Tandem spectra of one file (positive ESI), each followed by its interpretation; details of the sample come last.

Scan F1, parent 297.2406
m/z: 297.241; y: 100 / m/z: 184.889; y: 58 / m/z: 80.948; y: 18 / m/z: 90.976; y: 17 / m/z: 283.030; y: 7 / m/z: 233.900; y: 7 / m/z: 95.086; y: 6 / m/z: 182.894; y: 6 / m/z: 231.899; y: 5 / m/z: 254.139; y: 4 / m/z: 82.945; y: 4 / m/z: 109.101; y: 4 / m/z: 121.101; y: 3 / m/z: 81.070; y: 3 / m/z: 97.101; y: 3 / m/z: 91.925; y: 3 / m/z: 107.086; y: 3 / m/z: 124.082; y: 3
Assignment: Best ion formula, uncertain: C18H33O3+. This scan alone may not settle the call. Retention 151 s.

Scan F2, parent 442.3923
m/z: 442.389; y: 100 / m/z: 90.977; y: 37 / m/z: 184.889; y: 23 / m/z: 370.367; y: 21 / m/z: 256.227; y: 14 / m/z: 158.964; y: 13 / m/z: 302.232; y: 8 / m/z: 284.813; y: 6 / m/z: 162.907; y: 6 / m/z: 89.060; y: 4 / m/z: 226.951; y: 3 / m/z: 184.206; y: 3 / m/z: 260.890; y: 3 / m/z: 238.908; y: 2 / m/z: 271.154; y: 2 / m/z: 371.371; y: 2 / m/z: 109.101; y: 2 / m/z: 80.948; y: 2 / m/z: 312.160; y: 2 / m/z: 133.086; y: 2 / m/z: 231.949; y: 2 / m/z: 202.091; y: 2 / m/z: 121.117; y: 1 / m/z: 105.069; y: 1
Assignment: Best ion formula, uncertain: C26H52NO4+. Retention 144 s.

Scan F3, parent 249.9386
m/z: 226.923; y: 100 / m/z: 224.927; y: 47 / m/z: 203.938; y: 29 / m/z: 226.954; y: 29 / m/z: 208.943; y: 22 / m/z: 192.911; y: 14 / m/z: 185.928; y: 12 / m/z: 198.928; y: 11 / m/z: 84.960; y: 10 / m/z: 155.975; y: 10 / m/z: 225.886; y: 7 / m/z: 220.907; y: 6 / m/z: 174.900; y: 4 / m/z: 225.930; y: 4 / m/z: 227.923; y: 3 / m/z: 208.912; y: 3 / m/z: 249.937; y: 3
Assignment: Likely inorganic or metal-containing ion. Retention 212 s.

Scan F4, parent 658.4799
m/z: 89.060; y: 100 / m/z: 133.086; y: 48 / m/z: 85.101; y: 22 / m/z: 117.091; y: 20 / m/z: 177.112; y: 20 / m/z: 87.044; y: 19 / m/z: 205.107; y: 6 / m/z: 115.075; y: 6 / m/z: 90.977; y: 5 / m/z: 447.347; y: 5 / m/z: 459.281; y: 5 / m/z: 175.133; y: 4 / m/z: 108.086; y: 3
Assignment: No confident match or formula. Retention 149 s.

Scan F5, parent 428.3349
m/z: 90.977; y: 100 / m/z: 336.326; y: 68; assignment: C22H42NO+ loss of C2H4O4 / m/z: 83.086; y: 55; assignment: C6H11+ / m/z: 80.948; y: 50 / m/z: 95.085; y: 50; assignment: C7H11+ / m/z: 81.070; y: 48; assignment: C6H9+ / m/z: 97.101; y: 45; assignment: C7H13+ / m/z: 319.298; y: 45; assignment: C22H39O+ loss of C2H7NO4 / m/z: 109.101; y: 28; assignment: C8H13+ / m/z: 320.303; y: 23 / m/z: 184.889; y: 22 / m/z: 301.289; y: 20; assignment: C22H37+ loss of C2H9NO5 / m/z: 107.967; y: 19 / m/z: 359.029; y: 16 / m/z: 371.161; y: 15 / m/z: 121.101; y: 15; assignment: C9H13+ / m/z: 135.118; y: 14; assignment: C10H15+ / m/z: 184.109; y: 13 / m/z: 100.076; y: 12; assignment: C5H10NO+ / m/z: 165.091; y: 12; assignment: C10H13O2+ / m/z: 183.173; y: 11; assignment: C12H23O+ / m/z: 162.839; y: 11 / m/z: 101.039; y: 10; assignment: C8H5+
Assignment: Best ion formula, uncertain: C24H46NO5+. Retention 152 s.

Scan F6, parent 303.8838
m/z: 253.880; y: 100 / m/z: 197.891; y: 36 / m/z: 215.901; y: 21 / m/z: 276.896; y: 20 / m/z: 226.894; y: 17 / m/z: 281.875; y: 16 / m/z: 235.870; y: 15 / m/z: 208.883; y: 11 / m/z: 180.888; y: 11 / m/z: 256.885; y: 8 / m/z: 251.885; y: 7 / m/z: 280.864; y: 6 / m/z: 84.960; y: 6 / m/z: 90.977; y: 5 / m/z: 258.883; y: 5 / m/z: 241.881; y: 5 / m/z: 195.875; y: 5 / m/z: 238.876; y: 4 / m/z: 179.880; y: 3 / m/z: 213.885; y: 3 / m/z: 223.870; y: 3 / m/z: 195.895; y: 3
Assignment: Likely inorganic or metal-containing ion. Retention 206 s.

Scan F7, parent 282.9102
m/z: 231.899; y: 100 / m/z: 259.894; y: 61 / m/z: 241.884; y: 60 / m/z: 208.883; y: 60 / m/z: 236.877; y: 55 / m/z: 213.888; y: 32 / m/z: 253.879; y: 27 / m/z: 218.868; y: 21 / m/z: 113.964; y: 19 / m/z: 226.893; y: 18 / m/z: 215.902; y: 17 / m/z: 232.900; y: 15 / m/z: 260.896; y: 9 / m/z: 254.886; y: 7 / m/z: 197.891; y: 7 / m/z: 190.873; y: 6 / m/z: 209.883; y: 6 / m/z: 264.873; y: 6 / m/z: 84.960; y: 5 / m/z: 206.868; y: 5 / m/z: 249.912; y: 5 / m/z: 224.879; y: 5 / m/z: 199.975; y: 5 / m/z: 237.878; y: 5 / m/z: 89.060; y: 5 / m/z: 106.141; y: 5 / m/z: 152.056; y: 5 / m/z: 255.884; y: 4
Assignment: Likely inorganic or metal-containing ion. Retention 214 s.

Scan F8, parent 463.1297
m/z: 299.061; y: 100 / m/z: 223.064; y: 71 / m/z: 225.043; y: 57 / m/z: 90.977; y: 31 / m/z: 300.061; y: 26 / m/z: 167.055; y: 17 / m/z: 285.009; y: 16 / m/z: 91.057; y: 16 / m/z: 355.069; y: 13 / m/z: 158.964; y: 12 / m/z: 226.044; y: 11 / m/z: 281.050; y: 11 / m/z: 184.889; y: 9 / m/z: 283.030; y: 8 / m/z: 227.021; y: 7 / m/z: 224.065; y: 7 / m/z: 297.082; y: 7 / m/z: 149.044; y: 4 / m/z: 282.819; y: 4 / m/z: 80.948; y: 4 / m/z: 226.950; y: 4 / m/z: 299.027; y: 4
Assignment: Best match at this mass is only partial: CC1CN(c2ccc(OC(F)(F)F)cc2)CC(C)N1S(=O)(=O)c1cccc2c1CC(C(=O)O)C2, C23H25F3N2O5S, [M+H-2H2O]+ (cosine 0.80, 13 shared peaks). Retention 154 s.

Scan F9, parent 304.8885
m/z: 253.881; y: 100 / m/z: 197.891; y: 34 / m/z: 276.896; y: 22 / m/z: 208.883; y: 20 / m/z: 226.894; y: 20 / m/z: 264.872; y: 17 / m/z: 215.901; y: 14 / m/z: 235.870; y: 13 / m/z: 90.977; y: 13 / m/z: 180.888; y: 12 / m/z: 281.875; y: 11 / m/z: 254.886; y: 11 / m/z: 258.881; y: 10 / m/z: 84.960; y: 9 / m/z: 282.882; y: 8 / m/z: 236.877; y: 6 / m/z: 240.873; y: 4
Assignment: Likely inorganic or metal-containing ion. Retention 195 s.

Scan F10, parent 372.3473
m/z: 90.977; y: 100 / m/z: 97.101; y: 88; assignment: C7H13+ / m/z: 83.086; y: 49; assignment: C6H11+ / m/z: 81.070; y: 48; assignment: C6H9+ / m/z: 95.086; y: 46; assignment: C7H11+ / m/z: 111.117; y: 38; assignment: C8H15+ / m/z: 109.101; y: 35; assignment: C8H13+ / m/z: 184.889; y: 35 / m/z: 319.300; y: 31; assignment: C22H39O+ loss of 2 H2O + NH3 / m/z: 123.117; y: 22; assignment: C9H15+ / m/z: 354.338; y: 20; assignment: C22H44NO2+ loss of H2O / m/z: 135.116; y: 15; assignment: C10H15+ / m/z: 133.101; y: 11; assignment: C10H13+ / m/z: 121.101; y: 10; assignment: C9H13+ / m/z: 85.101; y: 10; assignment: C6H13+ / m/z: 355.322; y: 9; assignment: C22H43O3+ loss of NH3 / m/z: 283.261; y: 9; assignment: C18H35O2+ loss of C4H11NO / m/z: 320.303; y: 9 / m/z: 177.164; y: 8; assignment: C13H21+ loss of C9H25NO3 / m/z: 107.085; y: 8; assignment: C8H11+ / m/z: 263.237; y: 8 / m/z: 161.132; y: 8; assignment: C12H17+ / m/z: 125.133; y: 8; assignment: C9H17+ / m/z: 149.133; y: 8; assignment: C11H17+ / m/z: 175.148; y: 8; assignment: C13H19+ loss of C9H27NO3 / m/z: 336.325; y: 8; assignment: C22H42NO+ loss of 2 H2O / m/z: 301.288; y: 7; assignment: C22H37+ loss of H9NO3 / m/z: 189.164; y: 7; assignment: C14H21+ loss of C8H25NO3
Assignment: Composition C22H46NO3+; not identified further. Retention 138 s.

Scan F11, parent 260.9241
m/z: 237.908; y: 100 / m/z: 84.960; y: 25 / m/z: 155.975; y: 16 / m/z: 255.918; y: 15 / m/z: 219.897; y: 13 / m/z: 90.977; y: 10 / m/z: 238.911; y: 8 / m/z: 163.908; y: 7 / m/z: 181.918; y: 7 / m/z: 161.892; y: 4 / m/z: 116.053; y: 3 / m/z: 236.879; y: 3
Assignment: Likely inorganic or metal-containing ion. Retention 205 s.

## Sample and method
Instrument: Q Exactive
Run type: blank
Method: C18 UHPLC, Q Exactive, positive mode
Dataset: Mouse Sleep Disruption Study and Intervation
